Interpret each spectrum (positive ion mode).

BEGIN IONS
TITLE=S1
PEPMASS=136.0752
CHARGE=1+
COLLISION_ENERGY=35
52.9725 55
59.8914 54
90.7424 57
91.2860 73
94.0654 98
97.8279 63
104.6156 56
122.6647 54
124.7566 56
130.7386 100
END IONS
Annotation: The ion is C8H10NO+. Possibly formed in the source. Some main peaks are unassigned, so the spectrum may be mixed. tR 5.9 min.

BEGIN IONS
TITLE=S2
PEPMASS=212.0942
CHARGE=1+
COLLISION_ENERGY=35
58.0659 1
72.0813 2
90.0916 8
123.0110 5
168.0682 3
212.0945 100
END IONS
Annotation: The ion is C7H18NO4S+. Likely class: Organic sulfonic acids and derivatives. Estimated probability 1.00. tR 6.0 min.
Fragment ions: 212.0945 C7H18NO4S+ (precursor); 168.0682 C5H14NO3S+; 123.0110 C3H7O3S+; 90.0916 C4H12NO+; 72.0813 C4H10N+; 58.0659 C3H8N+
Structure candidates for C7H17NO4S [M+H]+, most likely first: C[N+](C)(CCO)CCCS(=O)(=O)[O-]: 30%; something else: 70%

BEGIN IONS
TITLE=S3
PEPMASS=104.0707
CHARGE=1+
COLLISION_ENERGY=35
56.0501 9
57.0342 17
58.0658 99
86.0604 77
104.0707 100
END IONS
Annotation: [M+H]+ of C4H9NO2; best candidate, uncertain: 3-aminoisobutanoic acid, CC(CN)C(=O)O. Estimated probability 0.70. tR 6.2 min.
Fragment ions: 104.0707 C4H10NO2+ (precursor); 86.0604 C4H8NO+; 58.0658 C3H8N+; 57.0342 C3H5O+; 56.0501 C3H6N+
Structure candidates for C4H9NO2 [M+H]+, most likely first: 3-aminoisobutanoic acid, CC(CN)C(=O)O: 70%; something else: 30%

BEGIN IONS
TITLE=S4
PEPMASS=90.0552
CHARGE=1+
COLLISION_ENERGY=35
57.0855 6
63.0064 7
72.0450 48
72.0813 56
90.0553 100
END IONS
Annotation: The ion is C3H8NO2+. This scan alone may not settle the call. tR 6.3 min.

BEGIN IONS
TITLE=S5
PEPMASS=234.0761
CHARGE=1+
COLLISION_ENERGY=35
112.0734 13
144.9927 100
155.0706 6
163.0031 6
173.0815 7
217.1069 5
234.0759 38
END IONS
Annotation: [M+Na]+ of C7H17NO4S; best candidate, uncertain: C[N+](C)(CCO)CCCS(=O)(=O)[O-]. Likely class: Organic sulfonic acids and derivatives. Estimated probability 0.59. tR 6.4 min.
Fragment ions: 234.0759 C7H17NNaO4S+ (precursor); 163.0031 C3H8NaO4S+; 144.9927 C3H6NaO3S+; 112.0734 C4H11NNaO+
Structure candidates for C7H17NO4S [M+Na]+, most likely first: C[N+](C)(CCO)CCCS(=O)(=O)[O-]: 59%; something else: 41%

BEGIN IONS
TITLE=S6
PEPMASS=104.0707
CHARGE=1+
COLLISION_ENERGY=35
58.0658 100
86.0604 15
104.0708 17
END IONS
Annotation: [M+H]+ of C4H9NO2, probably 3-aminoisobutanoic acid, CC(CN)C(=O)O. Estimated probability 0.70. tR 6.5 min.
Fragment ions: 104.0708 C4H10NO2+ (precursor); 86.0604 C4H8NO+; 58.0658 C3H8N+
Structure candidates for C4H9NO2 [M+H]+, most likely first: 3-aminoisobutanoic acid, CC(CN)C(=O)O: 70%; something else: 30%

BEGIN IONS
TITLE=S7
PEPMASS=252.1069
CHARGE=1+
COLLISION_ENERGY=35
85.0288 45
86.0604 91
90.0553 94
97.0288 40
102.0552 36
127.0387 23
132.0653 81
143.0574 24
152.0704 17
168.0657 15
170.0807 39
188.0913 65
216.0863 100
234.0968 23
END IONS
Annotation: Neutral losses: H2O to 234.0968, 2 H2O to 216.0863, CH2O2 + H2O to 188.0913, C6H10O5 to 90.0553. Low-mass fragments fit 132.0653 C5H10NO3+, 102.0552 C4H8NO2+, 97.0288 C5H5O2+, 90.0553 C3H8NO2+, 86.0604 C4H8NO+, 85.0288 C4H5O2+. tR 6.6 min.

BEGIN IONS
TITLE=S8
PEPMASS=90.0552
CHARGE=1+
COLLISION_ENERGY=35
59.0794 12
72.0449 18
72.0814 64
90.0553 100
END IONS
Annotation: The ion is C3H8NO2+. This scan alone may not settle the call. tR 6.6 min.

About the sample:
Source: Mus musculus
Acquired on: Thermo Q Exactive Orbitrap
Treatment: 13C-glucose infusion of dam for 3 hours
Time: embryonic day 18
Material: maternal serum
Genotype: Akita diabetic dam
Health: diabetic pregnancy (hyperglycemic)
Study: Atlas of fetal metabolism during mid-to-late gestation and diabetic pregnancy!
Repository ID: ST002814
